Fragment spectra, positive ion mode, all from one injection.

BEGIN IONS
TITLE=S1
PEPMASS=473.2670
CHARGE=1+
179.048 100
76.022 83 C2H6NS+
162.022 58 C5H8NO3S+
277.216 38 C18H29O2+
116.016 37 C4H6NOS+
455.258 35 C23H39N2O5S+ loss of H2O
287.142 35 C13H23N2O3S+
55.055 33 C4H7+
473.266 31 C23H41N2O6S+ (precursor)
97.101 26 C7H13+
125.096 24 C8H13O+
295.226 24 C18H31O3+
81.070 23 C6H9+
58.995 23 C2H3S+
189.112 22 C9H17O4+
83.085 21 C6H11+
67.054 21 C5H7+
70.065 20 C4H8N+
END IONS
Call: Best ion formula, uncertain: C23H41N2O6S+. Another ion of the same compound would help confirm this. Estimated probability 0.74. Retention 160 s.

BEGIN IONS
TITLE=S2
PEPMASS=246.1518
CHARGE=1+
246.152 100 C12H24NO2S+ (precursor)
229.125 48 C12H21O2S+ loss of NH3
142.159 37 C9H20N+
58.995 28 C2H3S+
81.070 27 C6H9+
87.026 22 C4H7S+
69.070 21 C5H9+
200.147 18 C11H22NS+ loss of CH2O2
67.054 18 C5H7+
55.055 13 C4H7+
86.096 11 C5H12N+
86.990 10 C3H3OS+
76.022 10 C2H6NS+
83.085 10 C6H11+
101.042 8 C5H9S+
85.028 8 C4H5O2+
105.000 6 C3H5O2S+
87.100 6
END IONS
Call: [M+H]+ of C12H23NO2S, probably 2-octyl-1,3-thiazolidine-4-carboxylic acid, CCCCCCCCC1NC(C(=O)O)CS1. Estimated probability 0.70. Retention 162 s.
Structure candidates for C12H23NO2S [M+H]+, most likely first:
2-octyl-1,3-thiazolidine-4-carboxylic acid, CCCCCCCCC1NC(C(=O)O)CS1 70%
not listed 30%

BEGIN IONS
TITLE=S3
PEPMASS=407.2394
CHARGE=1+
407.240 100 C21H36NaO6+ (precursor)
353.247 18
169.026 12
113.000 11
371.257 8
243.138 6
307.241 5
335.237 4
389.269 4
95.085 4 C7H11+
389.228 3 C21H34NaO5+ loss of H2O
81.070 3 C6H9+
213.164 3 C16H21+
145.101 3 C11H13+
197.132 3 C15H17+
157.101 3 C12H13+
105.070 3 C8H9+
93.070 2 C7H9+
END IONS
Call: Best ion formula, uncertain: C21H36NaO6+. Another ion of the same compound would help confirm this. Estimated probability 0.65. Retention 163 s.

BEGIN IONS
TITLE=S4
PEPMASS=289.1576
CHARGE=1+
289.157 100 C13H25N2O3S+ (precursor)
186.131 55 C10H20NS+
186.149 37 C10H20NO2+
272.131 35 C13H22NO3S+ loss of NH3
69.070 31 C5H9+
128.143 27 C8H18N+
116.016 22 C4H6NOS+
67.054 17 C5H7+
116.053 17 C5H10NS+
87.026 15 C4H7S+
58.995 11 C2H3S+
162.022 11 C5H8NO3S+
130.050 10 C5H8NO3+
143.089 10 C8H15S+
55.055 10 C4H7+
109.101 9 C8H13+
112.039 9 C5H6NO2+
169.104 8 C10H17S+
END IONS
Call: Tentatively 2-[(2-heptyl-1,3-thiazolidine-4-carbonyl)amino]acetic acid, CCCCCCCC1NC(C(=O)NCC(=O)O)CS1 or a related isomer (C13H24N2O3S, [M+H]+). Estimated probability 0.62. Retention 163 s.
Structure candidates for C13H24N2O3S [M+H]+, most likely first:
2-[(2-heptyl-1,3-thiazolidine-4-carbonyl)amino]acetic acid, CCCCCCCC1NC(C(=O)NCC(=O)O)CS1 62%
not listed 38%

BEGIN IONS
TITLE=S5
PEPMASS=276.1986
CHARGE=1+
259.172 100 C14H27O2S+ loss of NH3
97.101 63 C7H13+
55.054 48 C4H7+
69.070 31 C5H9+
163.148 31 C12H19+
61.011 30 C2H5S+
81.070 26 C6H9+
83.085 25 C6H11+
93.070 23 C7H9+
181.159 22 C12H21O+ loss of C2H9NOS
95.085 19 C7H11+
107.085 19 C8H11+
67.054 16 C5H7+
230.042 15
129.127 14 C8H17O+
57.070 13 C4H9+
121.101 12 C9H13+
85.028 12 C4H5O2+
END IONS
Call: Best ion formula, uncertain: C14H30NO2S+. This scan alone may not settle the call. Estimated probability 0.74. Retention 164 s.
Structure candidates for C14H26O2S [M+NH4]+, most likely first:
CCCCCCCCCC1CC(=O)OCCS1 (in silico) 10%
not listed 90%

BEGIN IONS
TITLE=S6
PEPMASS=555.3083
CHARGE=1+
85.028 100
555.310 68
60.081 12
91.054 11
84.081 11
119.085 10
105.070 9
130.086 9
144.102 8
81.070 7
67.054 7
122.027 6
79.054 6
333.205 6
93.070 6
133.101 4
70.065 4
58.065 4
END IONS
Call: Formula candidates: C28H47N2O7S+ (score 0.63, explains 100%). Assuming C28H47N2O7S+: fragment formulas: 333.205 C20H29O4+, 144.102 C7H14NO2+, 133.101 C10H13+, 130.086 C6H12NO2+, 122.027 C3H8NO2S+, 119.085 C9H11+, 105.070 C8H9+, 93.070 C7H9+, 91.054 C7H7+, 85.028 C4H5O2+, 84.081 C5H10N+, 81.070 C6H9+, 79.054 C6H7+, 70.065 C4H8N+, 67.054 C5H7+, 60.081 C3H10N+, 58.065 C3H8N+. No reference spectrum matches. Retention 164 s.

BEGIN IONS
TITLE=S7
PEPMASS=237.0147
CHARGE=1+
152.016 100 C7H6NOS+ loss of C3H3NS
237.014 92 C10H9N2OS2+ (precursor)
177.011 62 C8H5N2OS+ loss of C2H4S
61.011 45 C2H5S+
86.006 45 C3H4NS+
193.973 30
120.081 28
191.027 19 C9H7N2OS+ loss of CH2S
164.016 8 C8H6NOS+ loss of C2H3NS
166.086 4
58.995 3
81.070 3
95.085 2
93.070 2
203.027 2
END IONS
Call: Tentatively 2-(4,5-dihydro-1,3-thiazol-2-yl)-1,3-benzothiazol-6-ol, Oc1ccc2nc(C3=NCCS3)sc2c1 (C10H8N2OS2, [M+H]+). Estimated probability 0.51. Retention 165 s.
Structure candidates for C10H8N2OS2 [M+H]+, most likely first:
2-(4,5-dihydro-1,3-thiazol-2-yl)-1,3-benzothiazol-6-ol, Oc1ccc2nc(C3=NCCS3)sc2c1 51%
2-(4,5-dihydro-1,3-thiazol-2-yl)-1,2-benzothiazol-3-one, O=c1c2ccccc2sn1C1=NCCS1 4%
2-(4,5-dihydro-1,3-thiazol-2-yl)-1,3-benzothiazol-4-ol, Oc1cccc2sc(C3=NCCS3)nc12 4%
not listed 41%

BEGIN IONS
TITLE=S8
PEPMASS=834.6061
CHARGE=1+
355.262 100 C24H35O2+
373.273 66 C24H37O3+
426.320 21 C24H44NO5+
213.163 9 C16H21+
145.101 9 C11H13+
159.116 9 C12H15+
105.070 7 C8H9+
107.085 7 C8H11+
199.148 7 C15H19+
119.085 6 C9H11+
337.252 6 C24H33O+
147.116 6 C11H15+
245.153 6 C16H21O2+
95.085 6 C7H11+
133.101 6 C10H13+
81.070 6 C6H9+
227.179 5 C17H23+
185.132 5 C14H17+
END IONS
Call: [2M+NH4]+ of C24H40O5; probably cholic acid, CC(CCC(=O)O)C1CCC2C3C(O)CC4CC(O)CCC4(C)C3CC(O)C12C or a near isomer. Another ion of the same compound would help confirm this. Estimated probability 0.87. Retention 167 s.

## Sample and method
Source: Mus musculus
Mass spectrometer: Q Exactive
Stomach position: middle
Material: stomach tissue
Health: uninfected
Method: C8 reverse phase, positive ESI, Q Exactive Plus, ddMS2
Time: 89 days
Project: Mice GIMap Stomach Positive
